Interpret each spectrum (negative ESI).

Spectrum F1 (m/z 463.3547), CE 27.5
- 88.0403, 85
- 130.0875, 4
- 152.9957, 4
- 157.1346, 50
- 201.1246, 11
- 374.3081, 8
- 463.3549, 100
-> Tentative formulas, best first: C27H47N2O4- (88% of fragment height). Top candidate: [M-H]- of C27H48N2O4. Under C27H47N2O4-: fragments: 374.3081 C24H40NO2-, 201.1246 C9H17N2O3-, 157.1346 C8H17N2O-, 130.0875 C6H12NO2-, 88.0403 C3H6NO2-. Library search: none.

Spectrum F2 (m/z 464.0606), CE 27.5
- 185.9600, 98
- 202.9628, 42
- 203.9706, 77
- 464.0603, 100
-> Reads as inorganic or metal-containing ion.

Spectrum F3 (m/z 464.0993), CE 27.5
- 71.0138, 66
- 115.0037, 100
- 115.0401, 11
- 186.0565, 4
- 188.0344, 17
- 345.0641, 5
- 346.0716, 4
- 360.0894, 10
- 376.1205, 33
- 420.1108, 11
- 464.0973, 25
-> Precursor loses CO2 to 420.1108. Small ions: 115.0401 C5H7O3-, 115.0037 C4H3O4-, 71.0138 C3H3O2-. Tentative formulas, best first: C25H22NO4S2- (91% of fragment height). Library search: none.

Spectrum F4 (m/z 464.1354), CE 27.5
- 59.0138, 2 "C2H3O2-"
- 69.9165, 1
- 84.0216, 22
- 85.0293, 6 "C4H5O2-"
- 144.0452, 3 "C9H6NO-"
- 172.0532, 1
- 320.0961, 4
- 328.0989, 2 "C21H14NO3- (C4H8O5 lost)"
- 345.0998, 5 "C21H15NO4-•"
- 346.1080, 11 "C21H16NO4- (C4H6O4 lost)"
- 360.1240, 6 "C22H18NO4- (C3H4O4 lost)"
- 361.1298, 5
- 420.1454, 24 "C24H22NO6- (CO2 lost)"
- 464.1350, 100 "C25H22NO8- precursor"
-> Tentative composition C25H22NO8-.

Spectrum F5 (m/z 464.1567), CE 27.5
- 59.0138, 16 "C2H3O2-"
- 71.0138, 9 "C3H3O2-"
- 85.0295, 6 "C4H5O2-"
- 89.0244, 6 "C3H5O3-"
- 97.0295, 12 "C5H5O2-"
- 101.0244, 5 "C4H5O3-"
- 115.0400, 37 "C5H7O3-"
- 116.0504, 7 "C8H6N-"
- 142.0662, 100 "C10H8N-"
- 158.0610, 12 "C10H8NO-"
- 186.0562, 47 "C11H8NO2-"
- 204.0667, 35 "C11H10NO3-"
- 366.1197, 76 "C17H20NO8- (C5H6O2 lost)"
- 464.1565, 63 "C22H26NO10- precursor"
-> Tentative composition C22H26NO10-.

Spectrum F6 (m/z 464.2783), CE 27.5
- 253.2174, 100 "C16H29O2-"
- 464.2783, 28 "C22H43NO7P- precursor"
-> Tentative composition C22H43NO7P-.

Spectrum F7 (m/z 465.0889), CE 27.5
- 59.0139, 10 "C2H3O2-"
- 71.0138, 10 "C3H3O2-"
- 89.0245, 4 "C3H5O3-"
- 115.0036, 38 "C4H3O4-"
- 133.0143, 100 "C4H5O5-"
-> Ion C17H21O15-, likely [M-H]- of C17H22O15; structure open.

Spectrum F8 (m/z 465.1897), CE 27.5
- 75.0087, 11 "C2H3O3-"
- 78.9590, 58 "O3P-"
- 96.9696, 6 "H2O4P-"
- 152.9958, 100 "C3H6O5P-"
- 171.0064, 4 "C3H8O6P-"
- 465.1902, 57 "C20H34O10P- precursor"
-> Ion C20H34O10P-, likely [M-H]- of C20H35O10P; structure open. Class: Glycerophospholipids.

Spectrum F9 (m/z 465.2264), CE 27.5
- 78.9591, 67 "O3P-"
- 96.9694, 11 "H2O4P-"
- 111.9566, 7
- 152.9958, 100 "C3H6O5P-"
- 447.2135, 7
- 465.2268, 15 "C21H38O9P- precursor"
-> Probably LPA 18:2;O2, C21H39O9P, as [M-H]-.

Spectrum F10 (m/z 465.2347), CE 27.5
- 59.0138, 100 "C2H3O2-"
- 71.0138, 12 "C3H3O2-"
- 85.0294, 9 "C4H5O2-"
- 101.0244, 16 "C4H5O3-"
- 113.0242, 7 "C5H5O3-"
- 115.0399, 10 "C5H7O3-"
- 160.0401, 6
- 161.0451, 7 "C6H9O5-"
- 188.0348, 14
- 189.0385, 12
- 307.1768, 48 "C14H27O7- (C7H10O4 lost)"
-> Ion C21H37O11-, likely [M-H]- of C21H38O11; structure open.

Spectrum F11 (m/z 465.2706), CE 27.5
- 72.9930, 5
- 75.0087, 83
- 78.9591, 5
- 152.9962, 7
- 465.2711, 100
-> Small ions: 75.0087 C2H3O3-, 72.9930 C2HO3-. Formula: undetermined. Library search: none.

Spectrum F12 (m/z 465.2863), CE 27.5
- 279.2332, 100 "C18H31O2- (C8H10O5 lost)"
-> Tentative composition C26H41O7-.

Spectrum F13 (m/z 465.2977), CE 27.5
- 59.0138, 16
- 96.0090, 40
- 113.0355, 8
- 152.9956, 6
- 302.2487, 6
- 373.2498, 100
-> Small ions: 113.0355 C4H5N2O2-, 96.0090 C4H2NO2-, 59.0138 C2H3O2-. Formula: undetermined. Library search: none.

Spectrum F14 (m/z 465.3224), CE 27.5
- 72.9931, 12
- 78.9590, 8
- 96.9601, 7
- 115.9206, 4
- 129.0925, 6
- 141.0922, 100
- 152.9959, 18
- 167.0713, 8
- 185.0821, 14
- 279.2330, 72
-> Tentative formulas, best first: C27H45O6- (67% of fragment height). Top candidate: [M-H]- of C27H46O6. Under C27H45O6-: assigned ions: 279.2330 C18H31O2-, 185.0821 C9H13O4-, 167.0713 C9H11O3-, 141.0922 C8H13O2-, 129.0925 C7H13O2-, 72.9931 C2HO3-. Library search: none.

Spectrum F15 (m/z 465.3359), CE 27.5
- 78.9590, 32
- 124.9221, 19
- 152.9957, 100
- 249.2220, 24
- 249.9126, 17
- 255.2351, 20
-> Tentative formulas, best first: C24H50O6P- (61% of fragment height). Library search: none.

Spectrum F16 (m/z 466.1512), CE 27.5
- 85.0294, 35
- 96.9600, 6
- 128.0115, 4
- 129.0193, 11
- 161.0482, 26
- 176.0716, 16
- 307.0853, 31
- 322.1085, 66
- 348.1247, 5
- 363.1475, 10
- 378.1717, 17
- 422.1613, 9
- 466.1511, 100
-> Precursor loses CO2 to 422.1613. Tentative formulas, best first: C25H24NO8- (92% of fragment height). Top candidate: [M-H]- of C25H25NO8. Under C25H24NO8-: assigned ions: 422.1613 C24H24NO6-, 378.1717 C23H24NO4-, 348.1247 C21H18NO4-, 322.1085 C19H16NO4-, 176.0716 C10H10NO2-, 129.0193 C5H5O4-, 85.0294 C4H5O2-. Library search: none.

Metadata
Source given for the study: Coptis chinensis
MS platform: Q Exactive
Title: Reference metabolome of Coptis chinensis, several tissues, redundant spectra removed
